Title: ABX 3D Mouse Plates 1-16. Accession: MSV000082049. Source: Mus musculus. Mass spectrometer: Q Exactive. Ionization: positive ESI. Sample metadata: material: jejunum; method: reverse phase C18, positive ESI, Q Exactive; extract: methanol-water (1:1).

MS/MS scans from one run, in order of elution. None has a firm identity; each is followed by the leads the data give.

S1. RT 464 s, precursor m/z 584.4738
strong (>30%): 89.0599 [C4H9O2+] 133.0862 [C6H13O3+]
medium (5-30%): 177.1125 [C8H17O4+] 371.2292 [C16H35O9+]
What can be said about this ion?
Tentatively CCCCCCCCCCCCCCOCCOCCOCCOCCOCCOCCOCCOCCO or a related isomer (C30H62O9, [M+NH4]+).
Ranked candidates for C30H62O9 [M+NH4]+: 60% CCCCCCCCCCCCCCOCCOCCOCCOCCOCCOCCOCCOCCO | 40% not listed

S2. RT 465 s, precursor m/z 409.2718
strong (>30%): 113.0000 [CH6O4P+] 169.0264 [C4H10O5P+]
medium (5-30%): 57.0341 [C3H5O+] 57.0704 [C4H9+] 69.0703 [C5H9+] 71.0859 [C5H11+] 83.0858 [C6H11+] 95.0857 [C7H11+] 97.1014 [C7H13+] 111.1171 [C8H15+]
weak (<5%): 55.0548 81.0701 85.1015 109.1014 367.1945
Which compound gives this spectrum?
Ion C20H42O6P+, likely [M+H]+ of C20H41O6P; structure open.
Ranked candidates for C20H41O6P [M+H]+: 19% CCCCCCCCCCCCCCCC1OCC(COP(=O)(O)OC)O1 (in silico) | 81% not listed

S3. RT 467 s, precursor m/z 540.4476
strong (>30%): 89.0599 133.0862
medium (5-30%): 177.1124 327.2017 [C14H31O8+]
Annotation?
Tentatively CCCCCCCCCCCCCCOCCOCCOCCOCCOCCOCCOCCO or a related isomer (C28H58O8, [M+NH4]+). Likely class: Organooxygen compounds.
Ranked candidates for C28H58O8 [M+NH4]+: 61% CCCCCCCCCCCCCCOCCOCCOCCOCCOCCOCCOCCO | 39% not listed

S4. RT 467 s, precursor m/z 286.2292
strong (>30%): 143.0857 [C11H11+] 157.1013 [C12H13+] 171.1173 [C13H15+] 235.8956 255.2109 263.8893 286.2289 [C18H28N3+ (precursor)]
medium (5-30%): 107.0856 [C8H11+] 118.9676 133.1017 [C10H13+] 145.1013 [C11H13+] 185.1332 [C14H17+] 197.1327 [C15H17+ (loss of C3H11N3)] 199.1485 [C15H19+ (loss of C3H9N3)] 215.1435 234.8999 262.8975 271.2056 [C17H25N3+•]
Which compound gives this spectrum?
Best ion formula, uncertain: C18H28N3+.

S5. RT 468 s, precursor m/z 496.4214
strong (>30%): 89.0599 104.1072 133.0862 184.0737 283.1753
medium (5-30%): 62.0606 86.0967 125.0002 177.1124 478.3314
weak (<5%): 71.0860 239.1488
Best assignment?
By mass alone: 133.0862 C6H13O3+, 104.1072 C5H14NO+, 89.0599 C4H9O2+, 86.0967 C5H12N+, 62.0606 C2H8NO+.

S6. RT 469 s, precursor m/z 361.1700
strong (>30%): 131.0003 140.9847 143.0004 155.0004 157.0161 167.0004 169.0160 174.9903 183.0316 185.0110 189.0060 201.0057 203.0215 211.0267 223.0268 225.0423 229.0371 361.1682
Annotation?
Probably not a sample metabolite as such: nickel adduct ion, NiC17H35O2S+.

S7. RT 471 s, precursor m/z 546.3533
strong (>30%): 104.1071 [C5H14NO+] 487.2803 [C23H45NaO7P+ (loss of C3H9N)]
medium (5-30%): 86.0966 [C5H12N+] 146.9824 [C2H5NaO4P+] 184.0731 546.3530 [C26H54NNaO7P+ (precursor)]
weak (<5%): 341.3061
What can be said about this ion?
Ion C26H54NNaO7P+, likely [M+Na]+ of C26H54NO7P; structure open. Likely class: Glycerophospholipids.

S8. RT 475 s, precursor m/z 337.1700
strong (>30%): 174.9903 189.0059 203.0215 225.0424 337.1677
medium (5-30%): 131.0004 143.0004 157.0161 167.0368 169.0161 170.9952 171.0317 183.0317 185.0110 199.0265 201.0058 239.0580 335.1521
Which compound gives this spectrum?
Probably not a sample metabolite as such: nickel adduct ion, NiC15H35O2S+.

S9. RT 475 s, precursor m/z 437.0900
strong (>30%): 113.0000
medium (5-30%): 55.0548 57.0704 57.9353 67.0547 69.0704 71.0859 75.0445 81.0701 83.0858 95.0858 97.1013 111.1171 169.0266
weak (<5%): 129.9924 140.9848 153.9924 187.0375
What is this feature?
By mass alone: 111.1171 C8H15+, 97.1013 C7H13+, 95.0858 C7H11+, 83.0858 C6H11+, 81.0701 C6H9+, 75.0445 C3H7O2+, 71.0859 C5H11+, 69.0704 C5H9+, 67.0547 C5H7+, 57.0704 C4H9+, 55.0548 C4H7+.

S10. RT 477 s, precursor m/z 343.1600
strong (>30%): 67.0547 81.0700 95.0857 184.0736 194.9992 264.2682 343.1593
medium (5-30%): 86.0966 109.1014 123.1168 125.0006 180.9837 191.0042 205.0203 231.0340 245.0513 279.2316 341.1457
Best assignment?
By mass alone: 123.1168 C9H15+, 109.1014 C8H13+, 95.0857 C7H11+, 86.0966 C5H12N+, 81.0700 C6H9+, 67.0547 C5H7+.

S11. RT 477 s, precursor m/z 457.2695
strong (>30%): 457.2714 [C22H43NaO6P+ (precursor)]
medium (5-30%): 56.9285 85.0286 [C4H5O2+] 191.0086 [C4H9NaO5P+] 300.7450 330.1664 363.2873 [C21H40NaO3+ (loss of CH3O3P)]
Identity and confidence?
Ion C22H43NaO6P+, likely [M+Na]+ of C22H43O6P; structure open. This scan alone may not settle the call.

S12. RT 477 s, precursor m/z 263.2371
strong (>30%): 81.0702 [C6H9+] 95.0857 [C7H11+] 109.1015 [C8H13+] 245.2268 [C18H29+ (loss of H2O)] 263.2374 [C18H31O+ (precursor)]
medium (5-30%): 67.0547 [C5H7+] 69.0704 [C5H9+] 93.0701 [C7H9+] 107.0856 [C8H11+] 119.0859 [C9H11+] 121.1014 [C9H13+] 123.1171 [C9H15+] 133.1015 [C10H13+] 135.1177 [C10H15+] 147.1173 [C11H15+] 149.1328 [C11H17+] 161.1325 [C12H17+] 163.1481 [C12H19+]
Identity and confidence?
Composition C18H31O+; not identified further. Likely class: Fatty Acyls.

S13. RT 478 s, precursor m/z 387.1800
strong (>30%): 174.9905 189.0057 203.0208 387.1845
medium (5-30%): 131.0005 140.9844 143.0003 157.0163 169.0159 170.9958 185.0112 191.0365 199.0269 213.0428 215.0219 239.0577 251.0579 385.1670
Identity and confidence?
Likely metal adduct ion.

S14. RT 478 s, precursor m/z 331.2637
strong (>30%): 331.2633 [C22H35O2+ (precursor)]
medium (5-30%): 67.0547 [C5H7+] 81.0702 [C6H9+] 93.0699 [C7H9+] 95.0856 [C7H11+] 105.0703 [C8H9+] 107.0857 [C8H11+] 109.1016 [C8H13+] 121.1014 [C9H13+] 133.1015 [C10H13+] 135.1167 [C10H15+] 147.1165 [C11H15+] 149.1331 [C11H17+] 161.1329 [C12H17+] 175.1490 [C13H19+] 189.1632 [C14H21+]
weak (<5%): 119.0856 [C9H11+] 249.1853 [C16H25O2+ (loss of C6H10)]
Which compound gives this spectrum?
A weak lead: FA 22:4;O, C22H36O3, [M+H-H2O]+.

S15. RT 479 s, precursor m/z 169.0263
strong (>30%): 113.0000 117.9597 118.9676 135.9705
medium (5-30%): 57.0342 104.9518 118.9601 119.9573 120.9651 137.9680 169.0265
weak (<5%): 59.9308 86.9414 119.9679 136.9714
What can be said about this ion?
Composition C4H10O5P+; not identified further. This scan alone may not settle the call. Some main peaks are unassigned, so the spectrum may be mixed.
